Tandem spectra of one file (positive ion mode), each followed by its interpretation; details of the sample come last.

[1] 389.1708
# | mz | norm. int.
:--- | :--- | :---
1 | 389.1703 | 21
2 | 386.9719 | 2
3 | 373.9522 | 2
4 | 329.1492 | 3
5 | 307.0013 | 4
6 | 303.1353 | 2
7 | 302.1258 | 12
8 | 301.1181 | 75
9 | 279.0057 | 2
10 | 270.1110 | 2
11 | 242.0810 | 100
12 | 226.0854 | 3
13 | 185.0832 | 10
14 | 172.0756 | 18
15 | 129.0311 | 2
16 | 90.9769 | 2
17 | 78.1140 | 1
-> Fragments: 301.1181 C16H17N2O4+, 242.0810 C14H12NO3+, 172.0756 C11H10NO+. Ion formula probably C20H25N2O6+. Eluted at 149 s.

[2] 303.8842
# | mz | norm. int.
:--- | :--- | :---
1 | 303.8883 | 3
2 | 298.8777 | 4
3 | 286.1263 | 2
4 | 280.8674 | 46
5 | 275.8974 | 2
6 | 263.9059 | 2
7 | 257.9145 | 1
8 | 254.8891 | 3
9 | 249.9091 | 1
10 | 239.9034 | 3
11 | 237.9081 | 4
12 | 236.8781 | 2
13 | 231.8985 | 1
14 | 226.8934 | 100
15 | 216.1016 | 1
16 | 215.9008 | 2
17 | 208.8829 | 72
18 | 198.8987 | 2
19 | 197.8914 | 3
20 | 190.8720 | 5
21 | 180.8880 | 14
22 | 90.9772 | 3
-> Likely inorganic or metal-containing ion. Eluted at 144 s.

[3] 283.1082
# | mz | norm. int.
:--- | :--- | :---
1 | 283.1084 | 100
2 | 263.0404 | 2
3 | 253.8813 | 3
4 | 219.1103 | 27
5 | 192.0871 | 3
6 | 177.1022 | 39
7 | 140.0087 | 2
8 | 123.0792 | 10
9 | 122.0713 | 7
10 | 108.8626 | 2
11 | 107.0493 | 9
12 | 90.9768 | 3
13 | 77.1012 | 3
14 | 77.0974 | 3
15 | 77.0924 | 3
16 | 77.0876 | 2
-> Likely formula C11H20N2O3S ([M+Na]+, ion C11H20N2NaO3S+). Class: Carboxylic acids and derivatives. A better scan would help confirm this. Eluted at 144 s.

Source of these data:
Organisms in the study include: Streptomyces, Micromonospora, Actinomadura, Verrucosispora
Acquired on: Q Exactive
Preparation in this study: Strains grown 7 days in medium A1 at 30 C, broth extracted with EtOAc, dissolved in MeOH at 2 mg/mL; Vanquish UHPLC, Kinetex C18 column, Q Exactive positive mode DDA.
Run details: time: 7 days; extract: ethyl acetate; strain: PTE-049; material: bacterial culture crude extract; medium: medium A1; method: Q Exactive, C18, positive mode
Dataset: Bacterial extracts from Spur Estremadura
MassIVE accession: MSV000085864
